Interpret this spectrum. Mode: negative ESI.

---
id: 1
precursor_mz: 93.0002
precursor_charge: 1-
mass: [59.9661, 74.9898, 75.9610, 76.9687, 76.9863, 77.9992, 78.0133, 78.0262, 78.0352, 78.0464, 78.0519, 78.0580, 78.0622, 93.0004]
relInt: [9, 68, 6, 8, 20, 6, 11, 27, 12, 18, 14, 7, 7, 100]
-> Neutral losses: H2O to 74.9898. No formula scored well. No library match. Observed at 0.3 min.

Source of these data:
Species: Mus musculus
Mass spectrometer: Thermo Q Exactive HF hybrid Orbitrap
Study design: Mouse pancreatic cancer cells were treated with the glutamine antagonist DON, its pro-drug DRP-104, or vehicle to study effects on cellular metabolism. The design compares treated and vehicle cells by untargeted HILIC LC-MS metabolomics.
Run details: material: cultured cells; treatment: vehicle (control); vehicle: Vehicle; chromatography: HILIC; SeQuant ZIC- pHILIC (150 x 2.1mm, 5um)
Data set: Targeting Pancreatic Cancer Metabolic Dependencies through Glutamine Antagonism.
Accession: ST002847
